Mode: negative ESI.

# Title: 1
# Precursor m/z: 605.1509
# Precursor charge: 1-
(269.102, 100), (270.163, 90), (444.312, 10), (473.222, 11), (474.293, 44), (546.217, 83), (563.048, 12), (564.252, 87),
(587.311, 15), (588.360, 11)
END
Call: Ion formula C28H29O15-; adduct and structure open. This scan alone may not settle the call. Some main peaks are unassigned, so the spectrum may be mixed. Elutes at 93.3 min. Energy setting: 35.

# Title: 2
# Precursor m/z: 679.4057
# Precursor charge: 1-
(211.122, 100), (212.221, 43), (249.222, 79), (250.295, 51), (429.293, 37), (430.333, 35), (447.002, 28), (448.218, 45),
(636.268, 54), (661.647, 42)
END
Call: Best ion formula, uncertain: C37H59O11-. This ion alone may not settle the call. Some main peaks are unassigned, so the spectrum may be mixed. Elutes at 94.4 min. Energy setting: 35.

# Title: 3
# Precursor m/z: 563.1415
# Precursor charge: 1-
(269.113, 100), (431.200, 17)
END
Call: Ion formula C26H27O14-; adduct and structure open. This scan alone may not settle the call. Some main peaks are unassigned, so the spectrum may be mixed. Elutes at 93.2 min. Energy setting: 35.

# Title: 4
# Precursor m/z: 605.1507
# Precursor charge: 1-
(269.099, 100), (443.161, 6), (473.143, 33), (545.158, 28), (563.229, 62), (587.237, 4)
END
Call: Best ion formula, uncertain: C28H29O15-. This scan alone may not settle the call. Elutes at 93.1 min. Energy setting: 35.

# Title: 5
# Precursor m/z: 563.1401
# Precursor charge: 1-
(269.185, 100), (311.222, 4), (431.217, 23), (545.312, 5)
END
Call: Best ion formula, uncertain: C26H27O14-. This scan alone may not settle the call. Some main peaks are unassigned, so the spectrum may be mixed. Elutes at 93.8 min. Energy setting: 35.

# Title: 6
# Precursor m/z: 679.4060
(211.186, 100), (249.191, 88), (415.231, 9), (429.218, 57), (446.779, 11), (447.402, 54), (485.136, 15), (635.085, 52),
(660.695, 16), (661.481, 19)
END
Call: Best ion formula, uncertain: C37H59O11-. This ion alone may not settle the call. Some main peaks are unassigned, so the spectrum may be mixed. Elutes at 94.4 min. Energy setting: 35.

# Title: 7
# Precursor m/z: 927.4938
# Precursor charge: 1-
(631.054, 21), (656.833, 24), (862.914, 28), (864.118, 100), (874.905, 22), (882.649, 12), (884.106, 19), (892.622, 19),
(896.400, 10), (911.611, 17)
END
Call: Best ion formula, uncertain: C47H75O18-. This scan alone may not settle the call. Some main peaks are unassigned, so the spectrum may be mixed. Elutes at 93.2 min. Energy setting: 35.

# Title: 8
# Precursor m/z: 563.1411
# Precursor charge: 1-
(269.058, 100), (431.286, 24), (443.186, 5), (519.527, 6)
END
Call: Best ion formula, uncertain: C26H27O14-. This scan alone may not settle the call. Some main peaks are unassigned, so the spectrum may be mixed. Elutes at 93.6 min. Energy setting: 35.

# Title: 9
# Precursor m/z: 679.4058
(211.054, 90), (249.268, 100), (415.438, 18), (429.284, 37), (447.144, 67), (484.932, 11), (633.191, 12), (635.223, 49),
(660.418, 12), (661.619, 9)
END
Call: Best ion formula, uncertain: C37H59O11-. Some main peaks are unassigned, so the spectrum may be mixed. Elutes at 94.0 min. Energy setting: 35.

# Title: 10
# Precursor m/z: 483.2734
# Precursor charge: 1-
(227.024, 5), (255.269, 100) <C17H35O->, (465.421, 18)
END
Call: A weak lead: LPG 16:0, C22H45O9P, [M-H]-. This scan alone may not settle the call. Elutes at 93.3 min. Energy setting: 35.

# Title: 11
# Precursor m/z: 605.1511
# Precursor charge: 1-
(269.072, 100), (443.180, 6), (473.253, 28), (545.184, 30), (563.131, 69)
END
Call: Best ion formula, uncertain: C28H29O15-. This scan alone may not settle the call. Some main peaks are unassigned, so the spectrum may be mixed. Elutes at 93.2 min. Energy setting: 35.

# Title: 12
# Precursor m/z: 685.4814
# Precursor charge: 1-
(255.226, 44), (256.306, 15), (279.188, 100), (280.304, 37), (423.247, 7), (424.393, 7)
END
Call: Best ion formula, uncertain: C38H70O8P-. Elutes at 93.9 min. Energy setting: 35.

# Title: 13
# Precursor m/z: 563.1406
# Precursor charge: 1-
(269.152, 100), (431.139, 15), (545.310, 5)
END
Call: Ion formula C26H27O14-; adduct and structure open. This scan alone may not settle the call. Some main peaks are unassigned, so the spectrum may be mixed. Elutes at 94.3 min. Energy setting: 35.

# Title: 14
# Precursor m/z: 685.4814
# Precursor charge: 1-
(279.217, 100) <C14H31O5->, (280.317, 27), (423.173, 8), (622.340, 4), (654.238, 22), (655.111, 5)
END
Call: Tentatively CCCCCC=CCC=CCCCCCCCC(=O)OC(COC(=O)CCCCCCCCCCCCCCC)COP(=O)(O)OC or a related isomer (C38H71O8P, [M-H]-). This scan alone may not settle the call. Elutes at 93.4 min. Energy setting: 35.

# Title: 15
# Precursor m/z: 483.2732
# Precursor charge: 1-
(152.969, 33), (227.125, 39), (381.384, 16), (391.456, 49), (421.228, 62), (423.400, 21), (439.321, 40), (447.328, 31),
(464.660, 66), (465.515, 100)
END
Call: Best ion formula, uncertain: C22H44O9P-. This scan alone may not settle the call. Some main peaks are unassigned, so the spectrum may be mixed. Elutes at 93.0 min. Energy setting: 35.

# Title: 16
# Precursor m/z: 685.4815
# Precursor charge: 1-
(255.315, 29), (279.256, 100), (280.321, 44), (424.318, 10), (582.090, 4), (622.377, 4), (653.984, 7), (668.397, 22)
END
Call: Best ion formula, uncertain: C38H70O8P-. This scan alone may not settle the call. Some main peaks are unassigned, so the spectrum may be mixed. Elutes at 93.5 min. Energy setting: 35.

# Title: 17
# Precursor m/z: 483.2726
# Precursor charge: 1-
(152.940, 5), (227.076, 9), (255.233, 100) <C16H31O2->, (391.228, 5), (423.340, 6), (465.330, 18)
END
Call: A weak lead: LPG 16:0, C22H45O9P, [M-H]-. Elutes at 93.4 min. Energy setting: 35.

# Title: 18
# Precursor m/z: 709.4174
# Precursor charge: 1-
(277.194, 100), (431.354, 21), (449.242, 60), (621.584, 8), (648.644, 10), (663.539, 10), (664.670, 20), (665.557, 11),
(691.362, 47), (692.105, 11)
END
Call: Best ion formula, uncertain: C38H61O12-. Elutes at 93.5 min. Energy setting: 35.

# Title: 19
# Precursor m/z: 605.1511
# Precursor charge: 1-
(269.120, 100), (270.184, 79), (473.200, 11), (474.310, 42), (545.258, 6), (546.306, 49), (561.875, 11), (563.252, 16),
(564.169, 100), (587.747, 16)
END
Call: Best ion formula, uncertain: C28H29O15-. This scan alone may not settle the call. Some main peaks are unassigned, so the spectrum may be mixed. Elutes at 93.5 min. Energy setting: 35.

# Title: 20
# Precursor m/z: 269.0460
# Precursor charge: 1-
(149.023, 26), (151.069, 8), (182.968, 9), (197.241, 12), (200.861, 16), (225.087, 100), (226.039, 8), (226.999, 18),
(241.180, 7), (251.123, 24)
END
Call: Best ion formula, uncertain: C15H9O5-. This scan alone may not settle the call. Some main peaks are unassigned, so the spectrum may be mixed. Elutes at 93.7 min. Energy setting: 35.

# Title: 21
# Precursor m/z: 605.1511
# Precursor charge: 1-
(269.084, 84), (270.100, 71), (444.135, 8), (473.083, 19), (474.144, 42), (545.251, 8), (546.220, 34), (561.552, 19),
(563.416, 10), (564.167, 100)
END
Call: Best ion formula, uncertain: C28H29O15-. This scan alone may not settle the call. Some main peaks are unassigned, so the spectrum may be mixed. Elutes at 93.9 min. Energy setting: 35.

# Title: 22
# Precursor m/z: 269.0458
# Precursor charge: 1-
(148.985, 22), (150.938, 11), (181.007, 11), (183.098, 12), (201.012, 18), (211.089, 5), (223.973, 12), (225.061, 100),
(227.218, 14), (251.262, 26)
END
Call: Best ion formula, uncertain: C15H9O5-. Some main peaks are unassigned, so the spectrum may be mixed. Elutes at 93.1 min. Energy setting: 35.

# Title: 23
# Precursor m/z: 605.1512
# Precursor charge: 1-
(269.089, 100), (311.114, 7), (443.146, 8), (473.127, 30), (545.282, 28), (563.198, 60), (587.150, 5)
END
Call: Best ion formula, uncertain: C28H29O15-. This scan alone may not settle the call. Elutes at 94.3 min. Energy setting: 35.

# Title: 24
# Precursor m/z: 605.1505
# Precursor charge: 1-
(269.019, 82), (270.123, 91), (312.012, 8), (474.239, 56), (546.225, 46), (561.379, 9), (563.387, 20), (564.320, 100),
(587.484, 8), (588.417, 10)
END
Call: Best ion formula, uncertain: C28H29O15-. This scan alone may not settle the call. Some main peaks are unassigned, so the spectrum may be mixed. Elutes at 93.4 min. Energy setting: 35.

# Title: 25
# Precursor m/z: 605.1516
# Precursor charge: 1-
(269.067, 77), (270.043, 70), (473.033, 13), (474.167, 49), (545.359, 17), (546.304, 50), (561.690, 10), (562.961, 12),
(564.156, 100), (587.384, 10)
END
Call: Best ion formula, uncertain: C28H29O15-. Some main peaks are unassigned, so the spectrum may be mixed. Elutes at 94.1 min. Energy setting: 35.

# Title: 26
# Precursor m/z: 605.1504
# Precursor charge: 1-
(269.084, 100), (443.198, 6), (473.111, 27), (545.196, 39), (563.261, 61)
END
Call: Best ion formula, uncertain: C28H29O15-. This scan alone may not settle the call. Elutes at 93.8 min. Energy setting: 35.

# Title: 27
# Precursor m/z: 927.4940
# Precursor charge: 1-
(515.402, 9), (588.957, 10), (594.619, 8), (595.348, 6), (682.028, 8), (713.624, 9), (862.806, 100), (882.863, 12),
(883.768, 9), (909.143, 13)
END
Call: Best ion formula, uncertain: C47H75O18-. This scan alone may not settle the call. Some main peaks are unassigned, so the spectrum may be mixed. Elutes at 93.0 min. Energy setting: 35.

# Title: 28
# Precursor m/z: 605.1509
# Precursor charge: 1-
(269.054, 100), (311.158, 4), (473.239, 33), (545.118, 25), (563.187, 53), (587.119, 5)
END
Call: Best ion formula, uncertain: C28H29O15-. This scan alone may not settle the call. Some main peaks are unassigned, so the spectrum may be mixed. Elutes at 93.7 min. Energy setting: 35.

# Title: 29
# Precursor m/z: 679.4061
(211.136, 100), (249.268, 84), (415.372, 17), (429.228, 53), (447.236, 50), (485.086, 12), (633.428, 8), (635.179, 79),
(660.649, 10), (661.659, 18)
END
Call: Best ion formula, uncertain: C37H59O11-. Some main peaks are unassigned, so the spectrum may be mixed. Elutes at 93.9 min. Energy setting: 35.

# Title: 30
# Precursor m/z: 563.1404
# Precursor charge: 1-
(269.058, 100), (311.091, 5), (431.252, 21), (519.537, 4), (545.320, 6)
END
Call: Best ion formula, uncertain: C26H27O14-. This scan alone may not settle the call. Elutes at 94.2 min. Energy setting: 35.

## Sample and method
Listed for the study as a whole: Petroselinum crispum, blank sample
Mass spectrometer: LTQ-FT (Thermo Fisher Scientific)
Sample: cultivar: Paramount; organism: Petroselinum crispum; tissue: shoot; treatment: greenhouse grown
Study: LC-MS analysis of parsley
